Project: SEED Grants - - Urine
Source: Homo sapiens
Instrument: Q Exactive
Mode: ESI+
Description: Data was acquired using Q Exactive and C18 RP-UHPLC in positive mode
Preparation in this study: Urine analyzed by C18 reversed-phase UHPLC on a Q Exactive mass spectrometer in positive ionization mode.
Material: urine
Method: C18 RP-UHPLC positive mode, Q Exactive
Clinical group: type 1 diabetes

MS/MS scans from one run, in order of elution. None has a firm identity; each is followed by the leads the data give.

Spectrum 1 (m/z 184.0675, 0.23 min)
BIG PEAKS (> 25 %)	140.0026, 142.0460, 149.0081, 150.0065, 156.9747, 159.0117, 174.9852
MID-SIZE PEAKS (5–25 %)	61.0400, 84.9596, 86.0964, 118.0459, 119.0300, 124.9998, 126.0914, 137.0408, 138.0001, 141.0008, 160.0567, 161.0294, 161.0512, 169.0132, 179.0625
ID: No confident match or formula.

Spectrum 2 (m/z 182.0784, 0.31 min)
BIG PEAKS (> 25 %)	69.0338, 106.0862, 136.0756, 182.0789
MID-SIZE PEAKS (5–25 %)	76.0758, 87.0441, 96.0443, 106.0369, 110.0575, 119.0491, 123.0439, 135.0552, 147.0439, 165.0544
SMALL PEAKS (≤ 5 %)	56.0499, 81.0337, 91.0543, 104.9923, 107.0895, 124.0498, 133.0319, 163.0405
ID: Tentative composition C7H13NNaO3+. Estimated probability 0.57.
Peak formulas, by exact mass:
182.0789 C7H13NNaO3+ (precursor)
123.0439 C7H7O2+
110.0575 C4H9NNaO+
106.0862 C4H12NO2+
96.0443 C5H6NO+
91.0543 C7H7+
87.0441 C4H7O2+
81.0337 C5H5O+
76.0758 C3H10NO+
69.0338 C4H5O+
56.0499 C3H6N+

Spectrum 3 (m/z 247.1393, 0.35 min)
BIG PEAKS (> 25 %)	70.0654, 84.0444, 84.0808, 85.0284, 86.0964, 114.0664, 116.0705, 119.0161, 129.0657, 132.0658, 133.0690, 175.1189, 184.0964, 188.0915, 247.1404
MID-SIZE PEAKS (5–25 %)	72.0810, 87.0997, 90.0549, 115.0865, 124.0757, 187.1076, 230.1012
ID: Small ions: 132.0658 C5H10NO3+, 129.0657 C5H9N2O2+, 116.0705 C5H10NO2+, 115.0865 C5H11N2O+, 90.0549 C3H8NO2+, 86.0964 C5H12N+, 84.0808 C5H10N+, 84.0444 C4H6NO+, 72.0810 C4H10N+, 70.0654 C4H8N+. Commonly read as 86.0964 (leucine or isoleucine immonium), 84.0808 (lysine or pipecolate immonium), 84.0444 (glutamate or glutamine fragment), though other structures fit. Formula candidates: C9H19N4O4+ (86% of fragment height).

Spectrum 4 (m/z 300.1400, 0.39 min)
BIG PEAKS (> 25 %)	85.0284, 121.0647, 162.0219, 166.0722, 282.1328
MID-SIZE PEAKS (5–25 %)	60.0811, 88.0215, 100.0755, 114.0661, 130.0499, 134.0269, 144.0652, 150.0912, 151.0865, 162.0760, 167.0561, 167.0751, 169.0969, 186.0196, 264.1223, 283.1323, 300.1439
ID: Small ions: 166.0722 C6H8N5O+, 150.0912 C9H12NO+, 144.0652 C6H10NO3+, 130.0499 C5H8NO3+, 121.0647 C8H9O+, 100.0755 C5H10NO+, 85.0284 C4H5O2+, 60.0811 C3H10N+. Commonly read as 85.0284 (the acylcarnitine marker), though other structures fit.

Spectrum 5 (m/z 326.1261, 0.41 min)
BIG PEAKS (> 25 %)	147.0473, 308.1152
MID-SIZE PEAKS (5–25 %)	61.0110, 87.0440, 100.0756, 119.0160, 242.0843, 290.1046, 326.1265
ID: C12H24NO7S+; most likely C12H23NO7S as [M+H]+. No structure assigned. Estimated probability 0.86.
Peak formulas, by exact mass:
326.1265 C12H24NO7S+ (precursor)
308.1152 C12H22NO6S+
290.1046 C12H20NO5S+
242.0843 C11H16NO3S+
147.0473 C6H11O2S+
119.0160 C4H7O2S+
100.0756 C5H10NO+
87.0440 C4H7O2+
61.0110 C2H5S+

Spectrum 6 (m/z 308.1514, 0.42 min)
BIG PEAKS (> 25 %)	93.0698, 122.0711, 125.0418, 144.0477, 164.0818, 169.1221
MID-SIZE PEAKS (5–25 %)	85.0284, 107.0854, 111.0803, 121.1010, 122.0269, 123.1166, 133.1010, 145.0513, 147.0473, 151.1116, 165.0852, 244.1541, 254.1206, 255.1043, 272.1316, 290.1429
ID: C13H26NO5S+; most likely C13H25NO5S as [M+H]+. No structure assigned. Estimated probability 0.84.
Peak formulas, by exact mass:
290.1429 C13H24NO4S+
272.1316 C13H22NO3S+
255.1043 C13H19O3S+
254.1206 C13H20NO2S+
244.1541 C12H22NO4+
169.1221 C10H17O2+
151.1116 C10H15O+
147.0473 C6H11O2S+
144.0477 C6H10NOS+
133.1010 C10H13+
125.0418 C7H9S+
123.1166 C9H15+
122.0269 C3H8NO2S+
121.1010 C9H13+
111.0803 C7H11O+
107.0854 C8H11+
93.0698 C7H9+
85.0284 C4H5O2+

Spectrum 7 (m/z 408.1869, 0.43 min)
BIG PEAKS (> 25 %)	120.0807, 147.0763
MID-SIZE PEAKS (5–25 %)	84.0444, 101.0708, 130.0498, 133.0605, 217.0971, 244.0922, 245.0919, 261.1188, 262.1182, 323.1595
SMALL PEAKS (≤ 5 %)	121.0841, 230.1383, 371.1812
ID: Likely Phe-Asn-Gln, NC(=O)CCC(NC(=O)C(CC(N)=O)NC(=O)C(N)Cc1ccccc1)C(=O)O or a close isomer (C18H25N5O6, [M+H]+). Estimated probability 0.73.
Structure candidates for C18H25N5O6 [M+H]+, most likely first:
Phe-Asn-Gln, NC(=O)CCC(NC(=O)C(CC(N)=O)NC(=O)C(N)Cc1ccccc1)C(=O)O (0.73)
something else (0.27)
Peak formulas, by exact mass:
323.1595 C16H23N2O5+
262.1182 C13H16N3O3+
261.1188 C9H17N4O5+
245.0919 C13H13N2O3+
244.0922 C9H14N3O5+
230.1383 C11H20NO4+
217.0971 C12H13N2O2+
147.0763 C5H11N2O3+
133.0605 C4H9N2O3+
130.0498 C5H8NO3+
120.0807 C8H10N+
101.0708 C4H9N2O+
84.0444 C4H6NO+

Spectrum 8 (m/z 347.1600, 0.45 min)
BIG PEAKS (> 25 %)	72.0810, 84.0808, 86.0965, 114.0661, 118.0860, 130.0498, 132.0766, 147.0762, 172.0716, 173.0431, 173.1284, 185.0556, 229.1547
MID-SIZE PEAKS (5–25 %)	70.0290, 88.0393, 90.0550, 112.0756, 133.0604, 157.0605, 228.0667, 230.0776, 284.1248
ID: Small ions: 173.1284 C8H17N2O2+, 157.0605 C6H9N2O3+, 147.0762 C5H11N2O3+, 130.0498 C5H8NO3+, 118.0860 C5H12NO2+, 114.0661 C4H8N3O+, 112.0756 C6H10NO+, 90.0550 C3H8NO2+, 88.0393 C3H6NO2+, 86.0965 C5H12N+, 84.0808 C5H10N+, 72.0810 C4H10N+, 70.0290 C3H4NO+. Commonly read as 86.0965 (leucine or isoleucine immonium), 84.0808 (lysine or pipecolate immonium), though other structures fit.

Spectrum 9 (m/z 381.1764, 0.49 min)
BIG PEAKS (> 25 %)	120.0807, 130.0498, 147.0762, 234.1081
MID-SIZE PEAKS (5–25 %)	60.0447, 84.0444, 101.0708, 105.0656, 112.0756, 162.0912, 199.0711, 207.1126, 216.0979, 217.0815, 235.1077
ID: [M+H]+ of C17H24N4O6; a weak lead is Phe-Ser-Gln, NC(=O)CCC(NC(=O)C(CO)NC(=O)C(N)Cc1ccccc1)C(=O)O or something close to it. Estimated probability 0.63.
Structure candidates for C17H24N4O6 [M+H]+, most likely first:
Phe-Ser-Gln, NC(=O)CCC(NC(=O)C(CO)NC(=O)C(N)Cc1ccccc1)C(=O)O (0.63)
something else (0.37)
Peak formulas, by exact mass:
235.1077 C12H15N2O3+
234.1081 C8H16N3O5+
217.0815 C8H13N2O5+
216.0979 C8H14N3O4+
207.1126 C11H15N2O2+
199.0711 C8H11N2O4+
162.0912 C10H12NO+
147.0762 C5H11N2O3+
130.0498 C5H8NO3+
120.0807 C8H10N+
112.0756 C6H10NO+
105.0656 C3H9N2O2+
101.0708 C4H9N2O+
84.0444 C4H6NO+
60.0447 C2H6NO+

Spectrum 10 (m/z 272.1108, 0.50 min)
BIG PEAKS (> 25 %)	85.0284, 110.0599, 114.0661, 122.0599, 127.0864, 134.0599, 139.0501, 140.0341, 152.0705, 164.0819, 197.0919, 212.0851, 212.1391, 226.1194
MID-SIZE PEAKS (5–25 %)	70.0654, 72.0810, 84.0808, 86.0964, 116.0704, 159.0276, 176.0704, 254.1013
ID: Mass differences fit H2O to 254.1013. Small ions: 152.0705 C8H10NO2+, 140.0341 C6H6NO3+, 139.0501 C6H7N2O2+, 127.0864 C6H11N2O+, 122.0599 C7H8NO+, 116.0704 C5H10NO2+, 114.0661 C4H8N3O+, 110.0599 C6H8NO+, 86.0964 C5H12N+, 85.0284 C4H5O2+, 84.0808 C5H10N+, 72.0810 C4H10N+, 70.0654 C4H8N+. Commonly read as 86.0964 (leucine or isoleucine immonium), 84.0808 (lysine or pipecolate immonium), 70.0654 (proline immonium), though other structures fit.

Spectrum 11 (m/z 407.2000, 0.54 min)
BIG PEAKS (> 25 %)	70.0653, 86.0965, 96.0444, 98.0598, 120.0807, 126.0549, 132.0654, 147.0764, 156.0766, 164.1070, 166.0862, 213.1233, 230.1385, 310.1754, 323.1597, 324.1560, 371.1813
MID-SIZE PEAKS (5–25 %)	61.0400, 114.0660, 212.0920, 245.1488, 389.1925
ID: Mass differences fit C6H10O5 to 245.1488. Small ions: 164.1070 C10H14NO+, 156.0766 C6H10N3O2+, 147.0764 C5H11N2O3+, 132.0654 C5H10NO3+, 126.0549 C6H8NO2+, 120.0807 C8H10N+, 114.0660 C4H8N3O+, 96.0444 C5H6NO+, 86.0965 C5H12N+, 70.0653 C4H8N+. Commonly read as 120.0807 (phenylalanine immonium), 86.0965 (leucine or isoleucine immonium), 70.0653 (proline immonium), though other structures fit. Formula candidates: C17H31N2O9+ (88% of fragment height).

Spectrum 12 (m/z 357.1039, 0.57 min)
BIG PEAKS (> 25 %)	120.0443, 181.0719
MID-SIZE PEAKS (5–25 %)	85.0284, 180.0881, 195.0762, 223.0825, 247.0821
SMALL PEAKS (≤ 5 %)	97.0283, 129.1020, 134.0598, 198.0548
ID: C13H17N4O8+; most likely C13H16N4O8 as [M+H]+. No structure assigned. Estimated probability 0.77.
Peak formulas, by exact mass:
223.0825 C9H11N4O3+
198.0548 C12H8NO2+
195.0762 C9H11N2O3+
181.0719 C7H9N4O2+
134.0598 C8H8NO+
129.1020 C6H13N2O+
120.0443 C7H6NO+
97.0283 C5H5O2+
85.0284 C4H5O2+

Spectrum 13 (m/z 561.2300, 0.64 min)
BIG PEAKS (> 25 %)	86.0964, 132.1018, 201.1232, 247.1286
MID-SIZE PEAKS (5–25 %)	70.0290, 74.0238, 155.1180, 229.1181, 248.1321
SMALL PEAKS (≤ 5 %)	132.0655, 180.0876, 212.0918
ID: Small ions: 155.1180 C8H15N2O+, 132.1018 C6H14NO2+, 86.0964 C5H12N+, 74.0238 C2H4NO2+, 70.0290 C3H4NO+. Commonly read as 86.0964 (leucine or isoleucine immonium), though other structures fit. Formula candidates: C25H33N6O9+ (94% of fragment height).

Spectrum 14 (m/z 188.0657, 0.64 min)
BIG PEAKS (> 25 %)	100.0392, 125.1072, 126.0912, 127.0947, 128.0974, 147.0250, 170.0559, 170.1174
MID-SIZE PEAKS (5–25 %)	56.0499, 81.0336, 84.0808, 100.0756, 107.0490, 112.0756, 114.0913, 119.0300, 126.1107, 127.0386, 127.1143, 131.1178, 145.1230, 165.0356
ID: Tentative composition C6H10N3O4+. The call may need more than this one scan. Some main peaks are unassigned, so the spectrum may be mixed.

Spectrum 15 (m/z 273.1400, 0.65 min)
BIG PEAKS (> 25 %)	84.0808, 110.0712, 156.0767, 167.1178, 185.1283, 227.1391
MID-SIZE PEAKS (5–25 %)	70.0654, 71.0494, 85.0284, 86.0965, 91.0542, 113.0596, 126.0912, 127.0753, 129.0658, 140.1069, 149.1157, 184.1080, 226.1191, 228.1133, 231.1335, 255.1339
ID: Small ions: 91.0542 C7H7+, 86.0965 C5H12N+, 71.0494 C4H7O+, 70.0654 C4H8N+.

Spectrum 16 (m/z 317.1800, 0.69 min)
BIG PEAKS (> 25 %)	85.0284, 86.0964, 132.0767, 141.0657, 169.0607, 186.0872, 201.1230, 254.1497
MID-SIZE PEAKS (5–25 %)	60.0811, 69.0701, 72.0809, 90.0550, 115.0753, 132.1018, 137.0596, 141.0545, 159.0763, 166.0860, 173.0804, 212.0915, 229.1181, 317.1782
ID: Small ions: 169.0607 C7H9N2O3+, 159.0763 C6H11N2O3+, 141.0657 C6H9N2O2+, 132.1018 C6H14NO2+, 115.0753 C6H11O2+, 90.0550 C3H8NO2+, 86.0964 C5H12N+, 85.0284 C4H5O2+, 72.0809 C4H10N+, 69.0701 C5H9+, 60.0811 C3H10N+. Commonly read as 86.0964 (leucine or isoleucine immonium), 85.0284 (the acylcarnitine marker), though other structures fit.

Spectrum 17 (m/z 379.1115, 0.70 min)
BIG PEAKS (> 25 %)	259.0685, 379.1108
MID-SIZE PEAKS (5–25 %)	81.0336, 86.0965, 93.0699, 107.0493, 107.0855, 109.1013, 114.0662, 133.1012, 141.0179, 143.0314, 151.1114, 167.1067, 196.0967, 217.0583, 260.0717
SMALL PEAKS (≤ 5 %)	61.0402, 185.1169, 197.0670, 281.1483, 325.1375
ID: C15H20N2NaO8+; most likely C15H20N2O8 as [M+Na]+. No structure assigned. A better scan would help confirm this. Estimated probability 0.87.
Peak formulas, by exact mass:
379.1108 C15H20N2NaO8+ (precursor)
259.0685 C11H12N2NaO4+
217.0583 C9H10N2NaO3+
196.0967 C10H14NO3+
185.1169 C10H17O3+
167.1067 C10H15O2+
151.1114 C10H15O+
143.0314 C4H8NaO4+
141.0179 C6H5O4+
133.1012 C10H13+
109.1013 C8H13+
107.0855 C8H11+
107.0493 C7H7O+
93.0699 C7H9+
86.0965 C5H12N+
81.0336 C5H5O+

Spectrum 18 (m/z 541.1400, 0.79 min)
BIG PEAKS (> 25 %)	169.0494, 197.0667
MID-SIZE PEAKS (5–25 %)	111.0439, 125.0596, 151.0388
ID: Small ions: 125.0596 C7H9O2+, 111.0439 C6H7O2+. Formula candidates: C21H25N4O13+ (94% of fragment height).

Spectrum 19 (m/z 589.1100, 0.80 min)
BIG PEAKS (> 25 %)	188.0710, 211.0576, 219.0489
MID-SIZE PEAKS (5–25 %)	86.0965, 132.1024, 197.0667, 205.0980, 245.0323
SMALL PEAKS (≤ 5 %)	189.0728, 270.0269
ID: Small ions: 132.1024 C6H14NO2+, 86.0965 C5H12N+. Commonly read as 86.0965 (leucine or isoleucine immonium), though other structures fit.

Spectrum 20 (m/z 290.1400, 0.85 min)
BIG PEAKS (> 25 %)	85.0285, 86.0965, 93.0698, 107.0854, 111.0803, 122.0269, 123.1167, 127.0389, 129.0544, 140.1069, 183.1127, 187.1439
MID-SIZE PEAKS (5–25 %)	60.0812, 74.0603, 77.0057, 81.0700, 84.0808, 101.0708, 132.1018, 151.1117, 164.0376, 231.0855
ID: Small ions: 151.1117 C10H15O+, 140.1069 C8H14NO+, 132.1018 C6H14NO2+, 127.0389 C6H7O3+, 123.1167 C9H15+, 111.0803 C7H11O+, 107.0854 C8H11+, 93.0698 C7H9+, 86.0965 C5H12N+, 85.0285 C4H5O2+, 84.0808 C5H10N+, 81.0700 C6H9+, 74.0603 C3H8NO+, 60.0812 C3H10N+. Commonly read as 86.0965 (leucine or isoleucine immonium), 85.0285 (the acylcarnitine marker), 84.0808 (lysine or pipecolate immonium), though other structures fit.

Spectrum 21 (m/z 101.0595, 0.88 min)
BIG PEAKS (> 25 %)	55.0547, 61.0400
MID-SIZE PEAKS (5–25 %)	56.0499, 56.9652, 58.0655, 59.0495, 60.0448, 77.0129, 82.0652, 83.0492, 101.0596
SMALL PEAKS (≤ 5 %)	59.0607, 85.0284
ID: C5H9O2+; most likely C5H8O2 as [M+H]+. No structure assigned. Some main peaks are unassigned, so the spectrum may be mixed.

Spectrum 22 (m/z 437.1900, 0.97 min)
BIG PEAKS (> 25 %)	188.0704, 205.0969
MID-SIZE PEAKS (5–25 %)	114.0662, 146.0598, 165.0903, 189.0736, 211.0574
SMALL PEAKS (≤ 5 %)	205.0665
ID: Small ions: 114.0662 C4H8N3O+. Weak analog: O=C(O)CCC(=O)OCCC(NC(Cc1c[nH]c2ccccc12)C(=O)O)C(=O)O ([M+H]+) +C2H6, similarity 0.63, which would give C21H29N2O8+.
